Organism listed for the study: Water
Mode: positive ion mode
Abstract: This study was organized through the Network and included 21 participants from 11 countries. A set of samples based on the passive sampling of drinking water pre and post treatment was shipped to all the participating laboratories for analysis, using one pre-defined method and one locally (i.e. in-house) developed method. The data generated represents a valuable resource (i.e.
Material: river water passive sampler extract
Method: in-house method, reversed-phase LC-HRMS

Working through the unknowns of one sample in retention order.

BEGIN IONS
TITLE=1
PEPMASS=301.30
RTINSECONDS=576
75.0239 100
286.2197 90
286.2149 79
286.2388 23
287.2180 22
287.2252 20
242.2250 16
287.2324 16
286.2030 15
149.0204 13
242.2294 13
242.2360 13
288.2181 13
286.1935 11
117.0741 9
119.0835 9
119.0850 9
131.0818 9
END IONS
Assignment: Formula: undetermined. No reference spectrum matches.

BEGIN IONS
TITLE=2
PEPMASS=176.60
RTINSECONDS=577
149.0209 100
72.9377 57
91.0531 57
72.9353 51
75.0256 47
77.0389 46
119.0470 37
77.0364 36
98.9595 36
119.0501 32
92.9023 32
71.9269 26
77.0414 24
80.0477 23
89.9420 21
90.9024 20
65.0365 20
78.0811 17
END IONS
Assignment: Reads as inorganic or metal-containing ion. This scan alone may not settle the call. Confidence 0.78.

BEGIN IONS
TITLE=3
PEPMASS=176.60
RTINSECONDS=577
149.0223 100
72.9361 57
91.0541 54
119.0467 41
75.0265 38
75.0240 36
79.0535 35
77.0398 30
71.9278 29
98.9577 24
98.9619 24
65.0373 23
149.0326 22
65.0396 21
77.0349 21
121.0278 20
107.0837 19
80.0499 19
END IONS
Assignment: Reads as inorganic or metal-containing ion. This scan alone may not settle the call. Confidence 0.78.

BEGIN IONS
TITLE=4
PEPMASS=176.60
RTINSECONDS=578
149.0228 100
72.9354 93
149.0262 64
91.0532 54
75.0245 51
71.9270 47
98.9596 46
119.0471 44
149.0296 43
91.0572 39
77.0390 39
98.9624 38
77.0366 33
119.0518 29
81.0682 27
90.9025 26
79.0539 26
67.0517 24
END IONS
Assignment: Reads as inorganic or metal-containing ion. This scan alone may not settle the call. Confidence 0.78.

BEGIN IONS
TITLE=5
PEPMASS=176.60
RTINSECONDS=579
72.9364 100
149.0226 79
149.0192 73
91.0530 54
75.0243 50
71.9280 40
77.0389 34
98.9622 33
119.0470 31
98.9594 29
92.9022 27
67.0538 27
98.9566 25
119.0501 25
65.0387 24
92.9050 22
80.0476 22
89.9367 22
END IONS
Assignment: Reads as inorganic or metal-containing ion. This scan alone may not settle the call. Confidence 0.78.

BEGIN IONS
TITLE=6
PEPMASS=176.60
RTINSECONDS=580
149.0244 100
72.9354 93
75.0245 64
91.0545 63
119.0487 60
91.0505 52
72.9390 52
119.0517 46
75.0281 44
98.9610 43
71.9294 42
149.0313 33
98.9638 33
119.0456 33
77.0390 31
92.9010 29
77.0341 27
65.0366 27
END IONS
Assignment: Reads as inorganic or metal-containing ion. This scan alone may not settle the call. Confidence 0.78.

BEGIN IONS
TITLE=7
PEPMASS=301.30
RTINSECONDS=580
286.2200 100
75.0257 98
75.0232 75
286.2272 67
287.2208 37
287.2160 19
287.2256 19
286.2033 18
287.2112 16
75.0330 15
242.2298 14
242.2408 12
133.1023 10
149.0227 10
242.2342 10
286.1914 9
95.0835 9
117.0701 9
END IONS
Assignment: Formula: undetermined. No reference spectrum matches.

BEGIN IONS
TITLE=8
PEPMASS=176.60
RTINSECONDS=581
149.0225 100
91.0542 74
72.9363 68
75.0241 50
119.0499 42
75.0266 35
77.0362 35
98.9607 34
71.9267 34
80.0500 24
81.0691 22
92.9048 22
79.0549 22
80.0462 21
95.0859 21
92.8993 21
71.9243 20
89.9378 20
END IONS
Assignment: Reads as inorganic or metal-containing ion. This scan alone may not settle the call. Confidence 0.78.

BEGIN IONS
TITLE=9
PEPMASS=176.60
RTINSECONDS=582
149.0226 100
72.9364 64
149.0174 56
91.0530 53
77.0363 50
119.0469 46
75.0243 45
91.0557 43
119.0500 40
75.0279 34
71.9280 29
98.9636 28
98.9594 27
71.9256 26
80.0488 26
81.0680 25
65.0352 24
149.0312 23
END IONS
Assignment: Reads as inorganic or metal-containing ion. This scan alone may not settle the call. Confidence 0.78.

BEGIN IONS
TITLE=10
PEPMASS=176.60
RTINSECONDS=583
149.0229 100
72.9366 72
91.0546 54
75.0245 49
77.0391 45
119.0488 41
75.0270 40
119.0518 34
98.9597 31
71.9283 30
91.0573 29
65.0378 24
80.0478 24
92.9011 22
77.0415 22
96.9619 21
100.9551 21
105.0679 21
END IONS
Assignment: Reads as inorganic or metal-containing ion. This scan alone may not settle the call. Confidence 0.78.

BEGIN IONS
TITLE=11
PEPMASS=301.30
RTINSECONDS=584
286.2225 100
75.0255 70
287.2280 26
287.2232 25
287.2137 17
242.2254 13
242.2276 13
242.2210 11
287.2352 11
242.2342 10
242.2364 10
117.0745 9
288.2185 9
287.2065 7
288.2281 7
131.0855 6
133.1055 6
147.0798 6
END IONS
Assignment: Formula: undetermined. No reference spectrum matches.

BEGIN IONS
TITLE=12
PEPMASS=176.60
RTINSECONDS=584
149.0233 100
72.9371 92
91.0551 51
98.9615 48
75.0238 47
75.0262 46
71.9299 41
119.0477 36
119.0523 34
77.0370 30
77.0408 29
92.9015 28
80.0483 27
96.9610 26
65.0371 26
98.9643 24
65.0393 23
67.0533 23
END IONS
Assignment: Reads as inorganic or metal-containing ion. This scan alone may not settle the call. Confidence 0.78.

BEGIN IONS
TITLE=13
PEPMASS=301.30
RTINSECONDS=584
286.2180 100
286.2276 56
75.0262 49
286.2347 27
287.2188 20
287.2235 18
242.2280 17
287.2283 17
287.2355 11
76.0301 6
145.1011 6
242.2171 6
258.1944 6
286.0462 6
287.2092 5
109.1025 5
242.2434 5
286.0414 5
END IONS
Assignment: Formula: undetermined. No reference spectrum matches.

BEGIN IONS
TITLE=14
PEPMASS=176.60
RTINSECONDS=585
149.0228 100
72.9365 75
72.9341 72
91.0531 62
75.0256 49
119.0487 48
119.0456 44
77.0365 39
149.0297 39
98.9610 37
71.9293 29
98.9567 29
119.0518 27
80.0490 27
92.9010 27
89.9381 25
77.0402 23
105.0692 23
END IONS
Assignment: Reads as inorganic or metal-containing ion. This scan alone may not settle the call. Confidence 0.78.

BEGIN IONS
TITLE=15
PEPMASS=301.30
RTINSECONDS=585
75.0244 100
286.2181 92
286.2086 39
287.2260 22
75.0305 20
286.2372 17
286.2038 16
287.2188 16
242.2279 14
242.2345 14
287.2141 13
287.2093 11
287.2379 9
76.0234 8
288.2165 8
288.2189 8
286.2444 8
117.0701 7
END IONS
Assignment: Formula: undetermined. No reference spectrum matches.

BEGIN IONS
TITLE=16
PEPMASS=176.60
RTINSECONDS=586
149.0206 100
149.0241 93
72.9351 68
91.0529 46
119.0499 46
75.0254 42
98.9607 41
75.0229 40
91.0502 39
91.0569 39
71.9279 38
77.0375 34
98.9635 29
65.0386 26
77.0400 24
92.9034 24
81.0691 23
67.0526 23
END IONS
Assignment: Reads as inorganic or metal-containing ion. This scan alone may not settle the call. Confidence 0.78.

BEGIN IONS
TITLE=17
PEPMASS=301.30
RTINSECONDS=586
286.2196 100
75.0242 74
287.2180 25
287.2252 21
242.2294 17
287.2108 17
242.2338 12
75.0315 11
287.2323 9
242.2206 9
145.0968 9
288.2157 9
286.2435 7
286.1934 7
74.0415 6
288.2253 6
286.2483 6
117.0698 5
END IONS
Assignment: Formula: undetermined. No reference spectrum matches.

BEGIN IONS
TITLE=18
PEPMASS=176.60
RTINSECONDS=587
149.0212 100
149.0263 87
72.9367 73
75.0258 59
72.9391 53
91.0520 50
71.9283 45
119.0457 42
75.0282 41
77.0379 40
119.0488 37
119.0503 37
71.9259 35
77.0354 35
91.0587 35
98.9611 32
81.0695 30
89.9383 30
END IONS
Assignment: Reads as inorganic or metal-containing ion. This scan alone may not settle the call. Confidence 0.78.

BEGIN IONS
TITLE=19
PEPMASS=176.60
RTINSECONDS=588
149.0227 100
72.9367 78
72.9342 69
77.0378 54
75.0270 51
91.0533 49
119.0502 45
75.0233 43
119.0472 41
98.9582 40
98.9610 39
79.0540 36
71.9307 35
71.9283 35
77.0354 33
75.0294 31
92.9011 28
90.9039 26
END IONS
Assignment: Formula: undetermined. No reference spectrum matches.

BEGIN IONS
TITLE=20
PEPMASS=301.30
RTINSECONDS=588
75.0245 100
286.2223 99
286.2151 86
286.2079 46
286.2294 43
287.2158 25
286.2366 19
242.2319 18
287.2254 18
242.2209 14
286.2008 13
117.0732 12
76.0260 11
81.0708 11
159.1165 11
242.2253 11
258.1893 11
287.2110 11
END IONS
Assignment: Formula: undetermined. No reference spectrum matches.

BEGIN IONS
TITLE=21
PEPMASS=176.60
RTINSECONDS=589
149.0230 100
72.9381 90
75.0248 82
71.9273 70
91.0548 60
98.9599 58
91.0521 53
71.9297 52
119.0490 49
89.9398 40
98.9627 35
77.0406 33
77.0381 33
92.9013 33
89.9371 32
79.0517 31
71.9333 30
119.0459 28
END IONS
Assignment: Formula: undetermined. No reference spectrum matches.

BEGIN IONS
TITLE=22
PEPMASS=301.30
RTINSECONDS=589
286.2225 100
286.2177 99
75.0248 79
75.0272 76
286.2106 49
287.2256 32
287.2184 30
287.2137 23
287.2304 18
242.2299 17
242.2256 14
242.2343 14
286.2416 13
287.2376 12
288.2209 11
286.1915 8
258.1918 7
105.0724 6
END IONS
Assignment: Formula: undetermined. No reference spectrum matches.

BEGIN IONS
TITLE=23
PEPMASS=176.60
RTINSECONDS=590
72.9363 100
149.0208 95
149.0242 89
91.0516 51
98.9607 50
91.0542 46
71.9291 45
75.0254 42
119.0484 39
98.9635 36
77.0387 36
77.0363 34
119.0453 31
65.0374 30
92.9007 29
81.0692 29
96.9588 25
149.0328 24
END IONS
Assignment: Formula: undetermined. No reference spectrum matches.

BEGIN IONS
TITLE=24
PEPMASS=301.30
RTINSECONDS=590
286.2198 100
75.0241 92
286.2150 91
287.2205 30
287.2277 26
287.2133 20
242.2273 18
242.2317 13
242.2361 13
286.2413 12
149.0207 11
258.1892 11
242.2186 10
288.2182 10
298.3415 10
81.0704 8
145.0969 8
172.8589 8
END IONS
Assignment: Fragments with one fitting formula: 81.0704 C6H9+. Formula: undetermined. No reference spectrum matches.

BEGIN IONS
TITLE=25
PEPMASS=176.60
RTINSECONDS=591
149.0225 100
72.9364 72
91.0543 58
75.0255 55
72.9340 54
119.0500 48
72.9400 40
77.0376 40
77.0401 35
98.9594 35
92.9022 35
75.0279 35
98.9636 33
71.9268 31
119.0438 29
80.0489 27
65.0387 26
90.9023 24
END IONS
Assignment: Formula: undetermined. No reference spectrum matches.
